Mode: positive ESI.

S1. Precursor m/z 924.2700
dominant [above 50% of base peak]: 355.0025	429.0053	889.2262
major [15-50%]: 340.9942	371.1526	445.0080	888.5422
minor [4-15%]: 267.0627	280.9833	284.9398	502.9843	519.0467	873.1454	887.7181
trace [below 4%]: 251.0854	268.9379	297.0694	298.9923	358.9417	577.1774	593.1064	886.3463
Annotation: Likely siloxane background ion. This scan alone may not settle the call. Estimated probability 0.93. Elutes at 1059 s.

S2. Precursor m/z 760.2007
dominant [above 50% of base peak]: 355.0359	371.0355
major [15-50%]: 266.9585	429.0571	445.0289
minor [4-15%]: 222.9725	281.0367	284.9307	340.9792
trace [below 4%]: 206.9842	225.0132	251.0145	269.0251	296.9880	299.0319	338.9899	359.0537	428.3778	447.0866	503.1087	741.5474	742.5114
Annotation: Likely siloxane background ion. This scan alone may not settle the call. Estimated probability 0.93. Elutes at 1056 s.

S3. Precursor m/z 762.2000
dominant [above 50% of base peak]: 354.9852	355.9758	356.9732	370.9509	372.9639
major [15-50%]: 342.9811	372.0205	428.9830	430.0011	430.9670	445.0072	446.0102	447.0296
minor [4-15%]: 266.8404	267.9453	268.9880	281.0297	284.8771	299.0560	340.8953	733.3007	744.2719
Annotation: Likely siloxane background ion. This scan alone may not settle the call. Estimated probability 0.93. Elutes at 1062 s.

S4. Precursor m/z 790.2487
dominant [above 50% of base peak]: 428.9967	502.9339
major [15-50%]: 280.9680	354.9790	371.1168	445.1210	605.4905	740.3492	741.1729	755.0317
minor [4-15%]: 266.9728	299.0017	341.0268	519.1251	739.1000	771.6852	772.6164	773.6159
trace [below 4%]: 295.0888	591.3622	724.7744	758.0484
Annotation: Likely siloxane background ion. This scan alone may not settle the call. Estimated probability 0.93. Elutes at 1030 s.

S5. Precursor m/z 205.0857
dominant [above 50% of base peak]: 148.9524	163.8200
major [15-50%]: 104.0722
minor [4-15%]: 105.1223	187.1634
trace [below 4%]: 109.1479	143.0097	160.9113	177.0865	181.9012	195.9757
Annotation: Best ion formula, uncertain: C12H13O3+. This scan alone may not settle the call. Some main peaks are unassigned, so the spectrum may be mixed. Elutes at 1056 s.

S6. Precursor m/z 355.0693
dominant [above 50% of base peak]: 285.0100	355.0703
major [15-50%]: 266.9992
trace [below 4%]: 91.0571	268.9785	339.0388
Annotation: Likely siloxane background ion. Estimated probability 0.95. Elutes at 1046 s.

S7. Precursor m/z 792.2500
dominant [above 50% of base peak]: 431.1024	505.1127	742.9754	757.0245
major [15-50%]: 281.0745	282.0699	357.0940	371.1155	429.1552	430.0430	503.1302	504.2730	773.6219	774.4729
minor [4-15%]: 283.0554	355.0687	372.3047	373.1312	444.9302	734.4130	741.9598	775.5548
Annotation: Likely siloxane background ion. This scan alone may not settle the call. Estimated probability 0.93. Elutes at 1031 s.

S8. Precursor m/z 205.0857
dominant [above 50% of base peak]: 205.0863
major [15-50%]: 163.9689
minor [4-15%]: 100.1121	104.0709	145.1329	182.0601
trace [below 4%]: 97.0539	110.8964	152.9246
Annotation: Best ion formula, uncertain: C12H13O3+. This scan alone may not settle the call. Elutes at 1016 s.

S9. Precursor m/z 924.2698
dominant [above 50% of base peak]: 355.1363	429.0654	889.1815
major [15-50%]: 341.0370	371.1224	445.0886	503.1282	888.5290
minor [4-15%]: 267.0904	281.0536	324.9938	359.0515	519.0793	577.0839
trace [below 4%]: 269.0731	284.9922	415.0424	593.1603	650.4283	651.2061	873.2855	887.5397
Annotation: Likely siloxane background ion. This scan alone may not settle the call. Estimated probability 0.93. Elutes at 1049 s.

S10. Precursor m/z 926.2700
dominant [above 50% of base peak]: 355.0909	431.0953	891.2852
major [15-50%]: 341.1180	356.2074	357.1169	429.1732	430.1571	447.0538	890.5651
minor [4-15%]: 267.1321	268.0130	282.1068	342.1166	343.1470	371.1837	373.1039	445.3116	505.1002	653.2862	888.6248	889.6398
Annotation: Likely siloxane background ion. This scan alone may not settle the call. Estimated probability 0.88. Elutes at 1059 s.

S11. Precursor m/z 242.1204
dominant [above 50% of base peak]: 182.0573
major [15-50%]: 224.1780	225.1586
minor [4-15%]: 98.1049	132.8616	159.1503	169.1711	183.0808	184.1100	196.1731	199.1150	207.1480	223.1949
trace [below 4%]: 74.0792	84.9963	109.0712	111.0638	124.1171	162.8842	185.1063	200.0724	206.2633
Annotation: No formula scored well. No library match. Elutes at 1070 s.

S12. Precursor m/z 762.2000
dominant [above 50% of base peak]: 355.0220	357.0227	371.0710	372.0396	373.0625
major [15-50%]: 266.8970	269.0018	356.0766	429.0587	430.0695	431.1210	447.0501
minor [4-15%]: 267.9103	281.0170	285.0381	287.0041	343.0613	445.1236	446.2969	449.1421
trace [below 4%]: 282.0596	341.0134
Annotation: Likely siloxane background ion. This scan alone may not settle the call. Estimated probability 0.93. Elutes at 1070 s.

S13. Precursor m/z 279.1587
dominant [above 50% of base peak]: 149.0233 [C8H5O3+ loss of C8H18O]
major [15-50%]: 229.9236
minor [4-15%]: 239.9021	239.9219
trace [below 4%]: 144.9587	211.9130	227.9253	249.9060	252.8955	279.1607 [precursor]
Annotation: Ion C16H23O4+, likely [M+H]+ of C16H22O4; structure open. Class: Benzene and substituted derivatives. This scan alone may not settle the call. Estimated probability 0.71. Elutes at 1074 s.
Structure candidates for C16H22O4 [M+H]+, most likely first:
Dibutyl phthalate, CCCCOC(=O)c1ccccc1C(=O)OCCCC, p=0.25
Diisobutyl phthalate, CC(C)COC(=O)c1ccccc1C(=O)OCC(C)C, p=0.06
Octyl hydrogen phthalate, CCCCCCCCOC(=O)c1ccccc1C(=O)O, p=0.06
not listed, p=0.63

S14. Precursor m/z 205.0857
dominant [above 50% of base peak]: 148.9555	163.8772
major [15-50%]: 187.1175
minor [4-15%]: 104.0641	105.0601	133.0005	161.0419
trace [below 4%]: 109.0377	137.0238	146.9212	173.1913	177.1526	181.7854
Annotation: Best ion formula, uncertain: C12H13O3+. This scan alone may not settle the call. Some main peaks are unassigned, so the spectrum may be mixed. Elutes at 1017 s.

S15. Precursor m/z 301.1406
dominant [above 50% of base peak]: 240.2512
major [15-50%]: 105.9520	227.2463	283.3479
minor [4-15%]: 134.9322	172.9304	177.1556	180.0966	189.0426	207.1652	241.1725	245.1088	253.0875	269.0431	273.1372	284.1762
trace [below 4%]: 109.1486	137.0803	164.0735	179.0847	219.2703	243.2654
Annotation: Ion formula C16H22NaO4+; adduct and structure open. Another ion of the same compound would help confirm this. Some main peaks are unassigned, so the spectrum may be mixed. Elutes at 1027 s.

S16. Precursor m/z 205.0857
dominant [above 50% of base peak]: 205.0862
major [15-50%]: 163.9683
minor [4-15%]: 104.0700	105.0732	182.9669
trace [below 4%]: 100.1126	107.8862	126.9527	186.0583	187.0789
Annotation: Best ion formula, uncertain: C12H13O3+. This scan alone may not settle the call. Elutes at 1056 s.

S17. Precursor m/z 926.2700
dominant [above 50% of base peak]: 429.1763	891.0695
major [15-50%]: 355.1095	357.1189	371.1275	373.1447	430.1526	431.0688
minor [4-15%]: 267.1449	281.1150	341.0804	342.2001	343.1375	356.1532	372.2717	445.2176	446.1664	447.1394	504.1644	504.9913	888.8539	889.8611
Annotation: Likely siloxane background ion. This scan alone may not settle the call. Estimated probability 0.93. Elutes at 1049 s.

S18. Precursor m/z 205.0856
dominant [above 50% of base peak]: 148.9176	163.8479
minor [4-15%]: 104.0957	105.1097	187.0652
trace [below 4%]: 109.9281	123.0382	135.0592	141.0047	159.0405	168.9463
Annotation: Best ion formula, uncertain: C12H13O3+. This scan alone may not settle the call. Some main peaks are unassigned, so the spectrum may be mixed. Elutes at 1075 s.

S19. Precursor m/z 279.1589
dominant [above 50% of base peak]: 149.0235 [C8H5O3+ loss of C8H18O]
major [15-50%]: 229.9241
minor [4-15%]: 239.9215
trace [below 4%]: 136.0656	211.9143	239.9026	249.9048
Annotation: Ion C16H23O4+, likely [M+H]+ of C16H22O4; structure open. Class: Benzene and substituted derivatives. Estimated probability 0.92. Elutes at 1023 s.
Structure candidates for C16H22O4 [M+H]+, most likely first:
Dibutyl phthalate, CCCCOC(=O)c1ccccc1C(=O)OCCCC, p=0.30
Diisobutyl phthalate, CC(C)COC(=O)c1ccccc1C(=O)OCC(C)C, p=0.08
MEHP, CCCCC(CC)COC(=O)c1ccccc1C(=O)O, p=0.05
Octyl hydrogen phthalate, CCCCCCCCOC(=O)c1ccccc1C(=O)O, p=0.05
not listed, p=0.52

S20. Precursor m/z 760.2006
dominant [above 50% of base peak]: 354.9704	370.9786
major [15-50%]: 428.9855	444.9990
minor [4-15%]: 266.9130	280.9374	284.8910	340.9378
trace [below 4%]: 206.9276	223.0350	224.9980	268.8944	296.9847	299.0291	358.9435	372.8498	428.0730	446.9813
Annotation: Likely siloxane background ion. This scan alone may not settle the call. Estimated probability 0.93. Elutes at 1065 s.

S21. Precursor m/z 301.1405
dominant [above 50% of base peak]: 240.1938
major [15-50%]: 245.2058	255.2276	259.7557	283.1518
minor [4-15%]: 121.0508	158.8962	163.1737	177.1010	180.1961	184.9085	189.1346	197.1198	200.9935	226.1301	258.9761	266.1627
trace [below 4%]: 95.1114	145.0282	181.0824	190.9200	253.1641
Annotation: Ion formula C16H22NaO4+; adduct and structure open. Another ion of the same compound would help confirm this. Some main peaks are unassigned, so the spectrum may be mixed. Elutes at 1054 s.

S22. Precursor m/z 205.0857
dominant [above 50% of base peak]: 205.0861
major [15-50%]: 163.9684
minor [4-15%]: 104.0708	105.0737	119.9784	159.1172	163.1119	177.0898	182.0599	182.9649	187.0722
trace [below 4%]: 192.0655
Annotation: Best ion formula, uncertain: C12H13O3+. This scan alone may not settle the call. Elutes at 1065 s.

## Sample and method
MS platform: LTQ Velos ETD
Run type: blank
Method: LC-MS/MS lipidomics, positive mode
Project: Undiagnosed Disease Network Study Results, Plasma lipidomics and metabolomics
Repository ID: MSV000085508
